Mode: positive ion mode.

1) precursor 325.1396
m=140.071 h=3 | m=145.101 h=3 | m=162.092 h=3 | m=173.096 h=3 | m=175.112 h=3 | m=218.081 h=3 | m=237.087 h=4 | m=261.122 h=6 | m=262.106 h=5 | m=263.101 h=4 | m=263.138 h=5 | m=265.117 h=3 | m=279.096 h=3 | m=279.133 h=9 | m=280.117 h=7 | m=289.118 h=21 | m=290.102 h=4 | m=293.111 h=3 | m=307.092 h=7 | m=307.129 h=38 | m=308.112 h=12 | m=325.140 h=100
Small ions: 145.101 C11H13+, 140.071 C7H10NO2+. Formula: undetermined. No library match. Observed at 2.0 min.

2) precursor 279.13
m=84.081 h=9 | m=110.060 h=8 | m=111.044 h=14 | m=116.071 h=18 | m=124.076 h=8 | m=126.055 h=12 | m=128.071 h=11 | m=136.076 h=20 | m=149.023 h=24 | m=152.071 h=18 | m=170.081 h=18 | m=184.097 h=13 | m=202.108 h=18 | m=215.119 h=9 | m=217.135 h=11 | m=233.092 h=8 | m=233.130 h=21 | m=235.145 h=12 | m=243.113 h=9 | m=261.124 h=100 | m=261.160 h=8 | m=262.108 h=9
Small ions: 170.081 C8H12NO3+, 152.071 C8H10NO2+, 136.076 C8H10NO+, 128.071 C6H10NO2+, 126.055 C6H8NO2+, 124.076 C7H10NO+, 116.071 C5H10NO2+, 111.044 C6H7O2+, 110.060 C6H8NO+, 84.081 C5H10N+. Possible markers: 136.076 (tyrosine immonium). Formula: undetermined. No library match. Observed at 2.1 min.

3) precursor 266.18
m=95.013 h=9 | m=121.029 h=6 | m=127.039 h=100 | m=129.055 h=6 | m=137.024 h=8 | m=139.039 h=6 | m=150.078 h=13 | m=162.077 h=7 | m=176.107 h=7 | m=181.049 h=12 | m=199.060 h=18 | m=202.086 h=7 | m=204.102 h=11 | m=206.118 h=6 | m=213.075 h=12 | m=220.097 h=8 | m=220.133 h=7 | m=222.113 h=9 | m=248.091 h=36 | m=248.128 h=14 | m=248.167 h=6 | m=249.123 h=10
Formula: undetermined. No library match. Observed at 2.1 min.

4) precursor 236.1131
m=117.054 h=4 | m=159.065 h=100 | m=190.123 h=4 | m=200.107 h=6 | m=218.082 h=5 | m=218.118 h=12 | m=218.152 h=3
Small ions: 159.065 C7H11O4+. Formula: undetermined. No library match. Observed at 2.1 min.

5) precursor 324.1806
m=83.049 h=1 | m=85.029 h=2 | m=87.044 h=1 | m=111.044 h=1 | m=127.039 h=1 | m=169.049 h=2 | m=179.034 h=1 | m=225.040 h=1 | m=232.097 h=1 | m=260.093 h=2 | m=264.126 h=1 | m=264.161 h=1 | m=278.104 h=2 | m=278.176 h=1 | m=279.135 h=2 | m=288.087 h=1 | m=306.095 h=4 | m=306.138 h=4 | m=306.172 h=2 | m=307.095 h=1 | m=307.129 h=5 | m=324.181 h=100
Small ions: 127.039 C6H7O3+, 111.044 C6H7O2+, 87.044 C4H7O2+, 85.029 C4H5O2+, 83.049 C5H7O+. Formula: undetermined. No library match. Observed at 2.2 min.

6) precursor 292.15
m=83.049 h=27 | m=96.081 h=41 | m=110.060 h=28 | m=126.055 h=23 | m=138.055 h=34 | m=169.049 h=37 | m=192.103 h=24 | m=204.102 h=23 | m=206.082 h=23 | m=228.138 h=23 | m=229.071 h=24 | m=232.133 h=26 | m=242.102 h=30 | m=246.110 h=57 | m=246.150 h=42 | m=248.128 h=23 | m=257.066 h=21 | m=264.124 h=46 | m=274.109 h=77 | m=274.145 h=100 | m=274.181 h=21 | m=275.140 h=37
Small ions: 126.055 C6H8NO2+, 110.060 C6H8NO+, 96.081 C6H10N+, 83.049 C5H7O+. Formula: undetermined. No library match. Observed at 2.1 min.

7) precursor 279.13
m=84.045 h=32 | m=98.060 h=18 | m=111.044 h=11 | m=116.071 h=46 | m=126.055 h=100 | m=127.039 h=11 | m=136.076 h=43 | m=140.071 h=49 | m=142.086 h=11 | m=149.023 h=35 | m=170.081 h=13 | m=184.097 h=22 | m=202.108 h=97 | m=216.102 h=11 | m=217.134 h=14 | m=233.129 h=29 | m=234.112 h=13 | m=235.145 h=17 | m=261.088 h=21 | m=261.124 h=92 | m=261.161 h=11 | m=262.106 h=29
Small ions: 142.086 C7H12NO2+, 140.071 C7H10NO2+, 136.076 C8H10NO+, 127.039 C6H7O3+, 126.055 C6H8NO2+, 116.071 C5H10NO2+, 111.044 C6H7O2+, 98.060 C5H8NO+, 84.045 C4H6NO+. Possible markers: 136.076 (tyrosine immonium), 84.045 (glutamate or glutamine fragment). Formula: undetermined. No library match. Observed at 2.2 min.

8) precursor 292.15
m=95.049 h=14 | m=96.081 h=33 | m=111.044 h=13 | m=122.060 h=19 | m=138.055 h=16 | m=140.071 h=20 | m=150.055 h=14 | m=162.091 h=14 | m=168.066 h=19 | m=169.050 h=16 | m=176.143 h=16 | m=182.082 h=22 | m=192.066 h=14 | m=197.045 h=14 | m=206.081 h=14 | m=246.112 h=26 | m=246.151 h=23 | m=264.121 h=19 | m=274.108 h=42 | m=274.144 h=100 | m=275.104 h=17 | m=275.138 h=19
Small ions: 168.066 C8H10NO3+, 140.071 C7H10NO2+, 122.060 C7H8NO+, 111.044 C6H7O2+, 96.081 C6H10N+, 95.049 C6H7O+. Formula: undetermined. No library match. Observed at 2.2 min.

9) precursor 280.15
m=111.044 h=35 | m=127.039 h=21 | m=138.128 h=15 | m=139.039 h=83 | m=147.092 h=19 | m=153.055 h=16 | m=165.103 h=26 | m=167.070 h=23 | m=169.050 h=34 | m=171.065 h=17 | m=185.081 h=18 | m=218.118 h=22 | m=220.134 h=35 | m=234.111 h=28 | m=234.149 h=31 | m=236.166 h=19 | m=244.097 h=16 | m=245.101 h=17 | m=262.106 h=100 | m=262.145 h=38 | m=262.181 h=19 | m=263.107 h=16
Small ions: 138.128 C9H16N+. Formula: undetermined. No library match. Observed at 2.1 min.

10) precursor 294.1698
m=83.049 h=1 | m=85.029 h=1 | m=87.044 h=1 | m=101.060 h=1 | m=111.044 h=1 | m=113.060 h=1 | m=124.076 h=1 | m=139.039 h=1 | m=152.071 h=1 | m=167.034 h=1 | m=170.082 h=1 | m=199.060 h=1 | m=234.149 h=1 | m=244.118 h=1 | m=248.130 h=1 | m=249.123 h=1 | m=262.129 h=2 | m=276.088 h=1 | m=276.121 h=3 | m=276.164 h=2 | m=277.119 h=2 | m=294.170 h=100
Small ions: 170.082 C8H12NO3+, 152.071 C8H10NO2+, 139.039 C7H7O3+, 124.076 C7H10NO+, 113.060 C6H9O2+, 111.044 C6H7O2+, 101.060 C5H9O2+, 87.044 C4H7O2+, 85.029 C4H5O2+, 83.049 C5H7O+. Formula: undetermined. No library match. Observed at 2.0 min.

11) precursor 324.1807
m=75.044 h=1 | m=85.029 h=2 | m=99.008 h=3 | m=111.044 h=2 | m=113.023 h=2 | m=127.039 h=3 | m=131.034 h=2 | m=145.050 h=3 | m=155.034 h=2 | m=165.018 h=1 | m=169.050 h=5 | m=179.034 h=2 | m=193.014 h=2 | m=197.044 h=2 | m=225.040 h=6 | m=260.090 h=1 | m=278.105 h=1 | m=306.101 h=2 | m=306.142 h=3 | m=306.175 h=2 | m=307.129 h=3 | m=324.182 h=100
Small ions: 169.050 C8H9O4+, 165.018 C8H5O4+, 155.034 C7H7O4+, 145.050 C6H9O4+, 131.034 C5H7O4+, 127.039 C6H7O3+, 113.023 C5H5O3+, 111.044 C6H7O2+, 99.008 C4H3O3+, 85.029 C4H5O2+, 75.044 C3H7O2+. Formula: undetermined. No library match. Observed at 2.1 min.

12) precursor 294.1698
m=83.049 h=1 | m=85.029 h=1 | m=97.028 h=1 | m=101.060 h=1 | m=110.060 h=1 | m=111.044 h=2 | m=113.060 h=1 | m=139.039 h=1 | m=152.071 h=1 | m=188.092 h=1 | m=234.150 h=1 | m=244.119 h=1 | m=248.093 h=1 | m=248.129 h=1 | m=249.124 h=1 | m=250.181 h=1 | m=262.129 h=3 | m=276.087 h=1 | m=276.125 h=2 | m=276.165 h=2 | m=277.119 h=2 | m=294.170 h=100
Small ions: 152.071 C8H10NO2+, 139.039 C7H7O3+, 113.060 C6H9O2+, 111.044 C6H7O2+, 110.060 C6H8NO+, 101.060 C5H9O2+, 97.028 C5H5O2+, 85.029 C4H5O2+, 83.049 C5H7O+. Formula: undetermined. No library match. Observed at 2.1 min.

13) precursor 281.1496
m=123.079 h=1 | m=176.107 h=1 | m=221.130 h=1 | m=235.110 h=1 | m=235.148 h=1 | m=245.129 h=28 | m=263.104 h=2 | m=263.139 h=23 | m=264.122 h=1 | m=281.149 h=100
Formula: undetermined. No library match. Observed at 2.0 min.

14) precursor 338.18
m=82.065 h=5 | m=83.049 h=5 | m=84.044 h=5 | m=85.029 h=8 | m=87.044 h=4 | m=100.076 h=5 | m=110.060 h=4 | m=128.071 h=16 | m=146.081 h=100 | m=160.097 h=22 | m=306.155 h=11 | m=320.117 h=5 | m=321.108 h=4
Small ions: 160.097 C7H14NO3+, 146.081 C6H12NO3+, 128.071 C6H10NO2+, 100.076 C5H10NO+, 85.029 C4H5O2+, 82.065 C5H8N+. Formula: undetermined. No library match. Observed at 2.2 min.

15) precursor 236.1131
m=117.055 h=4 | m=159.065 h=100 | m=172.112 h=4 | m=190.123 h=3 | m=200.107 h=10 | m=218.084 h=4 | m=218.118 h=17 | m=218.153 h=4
Small ions: 159.065 C7H11O4+. Formula: undetermined. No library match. Observed at 2.2 min.

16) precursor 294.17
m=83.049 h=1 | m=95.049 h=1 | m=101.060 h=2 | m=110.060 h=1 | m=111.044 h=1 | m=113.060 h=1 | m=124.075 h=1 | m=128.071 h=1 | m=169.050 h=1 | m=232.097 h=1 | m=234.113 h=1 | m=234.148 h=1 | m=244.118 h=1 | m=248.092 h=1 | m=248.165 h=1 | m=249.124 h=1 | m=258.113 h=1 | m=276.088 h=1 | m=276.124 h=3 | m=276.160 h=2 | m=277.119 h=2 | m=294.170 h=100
Small ions: 169.050 C8H9O4+, 128.071 C6H10NO2+, 124.075 C7H10NO+, 113.060 C6H9O2+, 111.044 C6H7O2+, 110.060 C6H8NO+, 101.060 C5H9O2+, 95.049 C6H7O+, 83.049 C5H7O+. Formula: undetermined. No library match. Observed at 2.2 min.

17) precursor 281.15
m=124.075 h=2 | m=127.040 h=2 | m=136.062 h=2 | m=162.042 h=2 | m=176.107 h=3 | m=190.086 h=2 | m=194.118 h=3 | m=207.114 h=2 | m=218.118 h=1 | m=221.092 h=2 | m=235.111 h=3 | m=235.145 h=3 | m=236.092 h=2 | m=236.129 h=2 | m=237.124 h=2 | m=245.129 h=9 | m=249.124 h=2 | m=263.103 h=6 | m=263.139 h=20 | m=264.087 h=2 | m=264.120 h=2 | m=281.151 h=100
Small ions: 136.062 C5H6N5+, 127.040 C6H7O3+, 124.075 C7H10NO+. Formula: undetermined. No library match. Observed at 2.2 min.

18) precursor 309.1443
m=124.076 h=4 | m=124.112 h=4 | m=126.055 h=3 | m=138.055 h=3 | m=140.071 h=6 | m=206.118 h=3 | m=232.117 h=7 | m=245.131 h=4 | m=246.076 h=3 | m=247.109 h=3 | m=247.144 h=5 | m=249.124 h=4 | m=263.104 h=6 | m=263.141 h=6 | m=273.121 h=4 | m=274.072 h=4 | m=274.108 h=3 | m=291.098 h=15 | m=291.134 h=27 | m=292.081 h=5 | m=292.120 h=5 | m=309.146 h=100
Small ions: 140.071 C7H10NO2+, 138.055 C7H8NO2+, 126.055 C6H8NO2+, 124.112 C8H14N+, 124.076 C7H10NO+. Formula: undetermined. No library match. Observed at 2.2 min.

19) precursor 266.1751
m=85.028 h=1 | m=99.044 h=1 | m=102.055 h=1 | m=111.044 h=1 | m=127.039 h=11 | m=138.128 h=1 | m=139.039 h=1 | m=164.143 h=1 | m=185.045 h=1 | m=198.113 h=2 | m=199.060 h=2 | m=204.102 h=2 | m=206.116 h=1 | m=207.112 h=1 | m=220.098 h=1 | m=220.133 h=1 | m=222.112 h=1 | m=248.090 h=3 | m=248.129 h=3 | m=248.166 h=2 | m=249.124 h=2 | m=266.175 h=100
Small ions: 164.143 C11H18N+, 139.039 C7H7O3+, 138.128 C9H16N+, 127.039 C6H7O3+, 111.044 C6H7O2+, 102.055 C4H8NO2+, 99.044 C5H7O2+, 85.028 C4H5O2+. Formula: undetermined. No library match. Observed at 2.2 min.

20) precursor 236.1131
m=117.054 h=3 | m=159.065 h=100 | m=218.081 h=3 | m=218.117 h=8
Small ions: 159.065 C7H11O4+. Formula: undetermined. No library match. Observed at 2.0 min.

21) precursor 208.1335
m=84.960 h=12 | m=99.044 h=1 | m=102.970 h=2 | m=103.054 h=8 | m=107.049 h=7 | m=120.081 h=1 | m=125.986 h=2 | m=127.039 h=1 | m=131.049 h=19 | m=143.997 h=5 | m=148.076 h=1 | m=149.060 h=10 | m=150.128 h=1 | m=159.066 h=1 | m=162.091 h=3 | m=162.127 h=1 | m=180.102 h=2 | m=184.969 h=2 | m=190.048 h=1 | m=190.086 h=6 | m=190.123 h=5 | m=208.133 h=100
Small ions: 162.091 C10H12NO+, 150.128 C10H16N+, 120.081 C8H10N+, 107.049 C7H7O+, 103.054 C8H7+, 99.044 C5H7O2+. Formula: undetermined. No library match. Observed at 2.1 min.

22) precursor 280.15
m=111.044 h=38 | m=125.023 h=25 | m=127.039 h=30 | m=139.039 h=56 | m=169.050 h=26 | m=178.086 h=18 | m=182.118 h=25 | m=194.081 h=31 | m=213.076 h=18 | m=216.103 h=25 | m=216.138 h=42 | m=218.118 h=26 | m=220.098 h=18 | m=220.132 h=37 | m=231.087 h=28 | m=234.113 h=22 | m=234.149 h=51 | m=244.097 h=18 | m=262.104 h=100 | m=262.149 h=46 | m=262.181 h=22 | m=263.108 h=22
Small ions: 127.039 C6H7O3+. Formula: undetermined. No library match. Observed at 2.0 min.

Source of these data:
Source given for the study: environmental samples
Mass spectrometer: Q Exactive
Setting: coral reef, Moorea
Extract: solid-phase extraction (PPL)
Material: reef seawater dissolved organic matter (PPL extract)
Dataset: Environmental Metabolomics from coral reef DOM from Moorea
